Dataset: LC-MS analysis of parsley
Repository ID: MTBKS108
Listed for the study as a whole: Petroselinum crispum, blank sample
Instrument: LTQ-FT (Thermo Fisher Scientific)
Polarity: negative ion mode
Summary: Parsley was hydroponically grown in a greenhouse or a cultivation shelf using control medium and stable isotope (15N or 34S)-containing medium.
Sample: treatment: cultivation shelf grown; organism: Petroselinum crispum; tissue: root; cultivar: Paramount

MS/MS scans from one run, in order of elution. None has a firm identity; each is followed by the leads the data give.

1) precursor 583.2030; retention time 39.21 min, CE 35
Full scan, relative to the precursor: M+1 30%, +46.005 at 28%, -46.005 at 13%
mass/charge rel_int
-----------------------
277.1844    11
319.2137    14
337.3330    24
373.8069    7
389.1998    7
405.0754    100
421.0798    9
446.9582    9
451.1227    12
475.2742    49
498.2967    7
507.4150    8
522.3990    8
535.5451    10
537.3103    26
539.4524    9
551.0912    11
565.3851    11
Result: Tentative composition C27H35O14-. This scan alone may not settle the call. Some main peaks are unassigned, so the spectrum may be mixed.

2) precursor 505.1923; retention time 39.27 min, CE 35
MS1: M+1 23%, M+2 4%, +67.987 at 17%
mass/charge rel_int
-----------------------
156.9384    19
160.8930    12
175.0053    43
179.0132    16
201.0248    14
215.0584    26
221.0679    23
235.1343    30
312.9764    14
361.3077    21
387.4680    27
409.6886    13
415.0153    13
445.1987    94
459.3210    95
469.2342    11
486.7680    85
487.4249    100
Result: Tentative composition C22H33O13-. Some main peaks are unassigned, so the spectrum may be mixed.

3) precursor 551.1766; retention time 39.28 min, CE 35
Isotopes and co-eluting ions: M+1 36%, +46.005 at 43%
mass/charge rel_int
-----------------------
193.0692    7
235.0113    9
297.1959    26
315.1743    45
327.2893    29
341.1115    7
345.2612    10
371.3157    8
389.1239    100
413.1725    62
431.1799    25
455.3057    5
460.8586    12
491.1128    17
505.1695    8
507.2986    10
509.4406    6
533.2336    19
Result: Tentative composition C26H31O13-. Some main peaks are unassigned, so the spectrum may be mixed.

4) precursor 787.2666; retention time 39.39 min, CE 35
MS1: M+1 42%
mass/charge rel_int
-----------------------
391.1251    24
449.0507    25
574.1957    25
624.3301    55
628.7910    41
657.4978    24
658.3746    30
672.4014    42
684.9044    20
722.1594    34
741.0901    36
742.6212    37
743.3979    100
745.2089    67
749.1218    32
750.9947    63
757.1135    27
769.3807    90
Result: Tentative composition C35H47O20-. Some main peaks are unassigned, so the spectrum may be mixed.

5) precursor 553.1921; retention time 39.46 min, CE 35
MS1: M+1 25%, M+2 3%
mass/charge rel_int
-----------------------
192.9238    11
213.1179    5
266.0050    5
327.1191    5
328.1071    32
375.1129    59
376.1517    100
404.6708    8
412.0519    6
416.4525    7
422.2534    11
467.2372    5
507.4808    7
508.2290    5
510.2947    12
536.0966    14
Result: Tentative composition C26H33O13-. This scan alone may not settle the call. (p = 0.72).
Peak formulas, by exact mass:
- 376.1517 = C20H24O7-•
- 375.1129 = C12H23O13-

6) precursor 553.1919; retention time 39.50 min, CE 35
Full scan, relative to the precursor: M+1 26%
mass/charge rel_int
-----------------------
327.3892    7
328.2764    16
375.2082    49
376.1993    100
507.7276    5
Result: Tentative composition C26H33O13-. This scan alone may not settle the call. Some main peaks are unassigned, so the spectrum may be mixed.

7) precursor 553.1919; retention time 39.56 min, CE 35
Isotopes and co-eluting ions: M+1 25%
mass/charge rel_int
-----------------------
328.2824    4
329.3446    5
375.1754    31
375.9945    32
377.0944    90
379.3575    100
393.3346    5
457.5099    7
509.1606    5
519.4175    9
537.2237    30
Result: Tentative composition C26H33O13-. This scan alone may not settle the call. Some main peaks are unassigned, so the spectrum may be mixed.

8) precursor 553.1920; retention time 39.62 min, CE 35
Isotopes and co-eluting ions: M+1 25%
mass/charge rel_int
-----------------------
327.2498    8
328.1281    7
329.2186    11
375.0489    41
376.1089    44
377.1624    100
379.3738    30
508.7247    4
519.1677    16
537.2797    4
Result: Tentative composition C26H33O13-. This scan alone may not settle the call. Some main peaks are unassigned, so the spectrum may be mixed.

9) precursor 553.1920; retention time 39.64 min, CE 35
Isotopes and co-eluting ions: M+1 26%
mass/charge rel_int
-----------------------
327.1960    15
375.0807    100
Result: Tentative composition C26H33O13-. This scan alone may not settle the call. Some main peaks are unassigned, so the spectrum may be mixed.

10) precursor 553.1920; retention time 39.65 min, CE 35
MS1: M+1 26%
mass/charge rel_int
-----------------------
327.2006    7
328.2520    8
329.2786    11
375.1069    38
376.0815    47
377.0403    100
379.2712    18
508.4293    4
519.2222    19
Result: Tentative composition C26H33O13-. This scan alone may not settle the call. Some main peaks are unassigned, so the spectrum may be mixed.

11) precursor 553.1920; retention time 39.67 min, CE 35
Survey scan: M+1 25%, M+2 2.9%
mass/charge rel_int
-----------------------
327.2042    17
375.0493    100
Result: Tentative composition C26H33O13-. This scan alone may not settle the call. Some main peaks are unassigned, so the spectrum may be mixed.

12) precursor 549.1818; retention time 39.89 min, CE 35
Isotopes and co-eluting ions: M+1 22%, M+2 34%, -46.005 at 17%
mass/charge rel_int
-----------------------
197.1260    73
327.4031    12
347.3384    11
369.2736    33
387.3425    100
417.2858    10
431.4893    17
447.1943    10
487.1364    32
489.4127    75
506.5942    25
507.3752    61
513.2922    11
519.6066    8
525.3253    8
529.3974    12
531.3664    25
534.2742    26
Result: Tentative composition C23H33O15-. This scan alone may not settle the call. Some main peaks are unassigned, so the spectrum may be mixed.

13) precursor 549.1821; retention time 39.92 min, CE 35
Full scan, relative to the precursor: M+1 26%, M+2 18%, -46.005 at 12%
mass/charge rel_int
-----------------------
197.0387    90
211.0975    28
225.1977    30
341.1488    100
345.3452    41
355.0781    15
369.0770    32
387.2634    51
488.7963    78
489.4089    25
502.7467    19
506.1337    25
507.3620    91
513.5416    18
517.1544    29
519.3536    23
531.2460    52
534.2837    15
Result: Tentative composition C23H33O15-. Some main peaks are unassigned, so the spectrum may be mixed.

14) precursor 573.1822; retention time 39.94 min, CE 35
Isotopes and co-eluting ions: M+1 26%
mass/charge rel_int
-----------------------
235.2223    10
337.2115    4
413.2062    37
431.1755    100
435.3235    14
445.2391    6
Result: Not annotated.

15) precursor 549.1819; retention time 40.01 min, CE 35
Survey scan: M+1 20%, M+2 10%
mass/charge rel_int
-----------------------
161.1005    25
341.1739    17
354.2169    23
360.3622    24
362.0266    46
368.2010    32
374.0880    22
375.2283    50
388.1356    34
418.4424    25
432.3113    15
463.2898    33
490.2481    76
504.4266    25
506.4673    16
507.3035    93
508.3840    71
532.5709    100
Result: Tentative composition C23H33O15-. This scan alone may not settle the call. Some main peaks are unassigned, so the spectrum may be mixed.

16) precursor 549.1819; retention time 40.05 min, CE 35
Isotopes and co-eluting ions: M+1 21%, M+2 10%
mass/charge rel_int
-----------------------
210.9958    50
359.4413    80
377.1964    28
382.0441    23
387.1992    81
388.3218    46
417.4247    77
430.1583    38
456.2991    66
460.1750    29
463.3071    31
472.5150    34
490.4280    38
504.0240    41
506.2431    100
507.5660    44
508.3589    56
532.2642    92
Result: Tentative composition C23H33O15-. This scan alone may not settle the call. Some main peaks are unassigned, so the spectrum may be mixed.

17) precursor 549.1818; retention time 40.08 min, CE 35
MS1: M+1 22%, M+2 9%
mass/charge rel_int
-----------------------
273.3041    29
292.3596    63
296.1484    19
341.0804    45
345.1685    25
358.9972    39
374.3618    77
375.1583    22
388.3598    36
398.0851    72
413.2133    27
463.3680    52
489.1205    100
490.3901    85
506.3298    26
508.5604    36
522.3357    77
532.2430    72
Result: Tentative composition C23H33O15-. This scan alone may not settle the call. Some main peaks are unassigned, so the spectrum may be mixed.

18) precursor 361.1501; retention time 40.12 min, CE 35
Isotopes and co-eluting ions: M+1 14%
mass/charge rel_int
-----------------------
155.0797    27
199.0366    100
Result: Tentative composition C16H25O9-. This scan alone may not settle the call. Some main peaks are unassigned, so the spectrum may be mixed.

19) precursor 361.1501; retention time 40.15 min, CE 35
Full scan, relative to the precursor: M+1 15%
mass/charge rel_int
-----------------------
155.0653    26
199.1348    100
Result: Tentative composition C16H25O9-. (p = 0.72).
Peak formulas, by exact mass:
- 199.1348 = C11H19O3-

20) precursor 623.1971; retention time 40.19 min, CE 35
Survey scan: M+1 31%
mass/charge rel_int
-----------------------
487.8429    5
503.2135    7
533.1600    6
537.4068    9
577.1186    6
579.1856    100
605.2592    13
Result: Tentative composition C29H35O15-. This scan alone may not settle the call. Some main peaks are unassigned, so the spectrum may be mixed.

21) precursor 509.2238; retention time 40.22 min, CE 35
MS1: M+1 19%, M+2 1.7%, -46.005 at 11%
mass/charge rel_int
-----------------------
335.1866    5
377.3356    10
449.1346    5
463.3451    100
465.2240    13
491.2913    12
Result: Tentative composition C22H37O13-. This scan alone may not settle the call. Some main peaks are unassigned, so the spectrum may be mixed.

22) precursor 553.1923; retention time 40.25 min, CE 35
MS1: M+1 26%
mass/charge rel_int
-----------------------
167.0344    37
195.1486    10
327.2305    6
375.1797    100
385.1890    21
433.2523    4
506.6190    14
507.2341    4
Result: Tentative composition C26H33O13-. (p = 0.57).
Peak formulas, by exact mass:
- 375.1797 = C21H27O6-
- 167.0344 = C8H7O4-

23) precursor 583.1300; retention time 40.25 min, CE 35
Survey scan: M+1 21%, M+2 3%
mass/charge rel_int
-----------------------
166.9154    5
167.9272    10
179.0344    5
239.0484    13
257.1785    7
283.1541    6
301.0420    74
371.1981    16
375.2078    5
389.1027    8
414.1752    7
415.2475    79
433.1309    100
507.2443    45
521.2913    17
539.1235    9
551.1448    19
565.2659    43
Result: Tentative composition C25H27O16-. Some main peaks are unassigned, so the spectrum may be mixed.

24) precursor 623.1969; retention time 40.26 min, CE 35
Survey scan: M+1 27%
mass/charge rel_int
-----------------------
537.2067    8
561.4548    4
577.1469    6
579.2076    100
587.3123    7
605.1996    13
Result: Tentative composition C29H35O15-. (p = 0.79).
Peak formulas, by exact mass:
- 579.2076 = C28H35O13- (CO2 lost)

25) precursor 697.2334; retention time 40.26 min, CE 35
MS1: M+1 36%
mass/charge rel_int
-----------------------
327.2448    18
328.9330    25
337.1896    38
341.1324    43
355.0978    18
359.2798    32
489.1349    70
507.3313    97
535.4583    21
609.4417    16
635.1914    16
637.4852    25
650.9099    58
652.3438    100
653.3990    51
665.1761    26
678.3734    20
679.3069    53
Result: Tentative composition C32H41O17-. Some main peaks are unassigned, so the spectrum may be mixed.
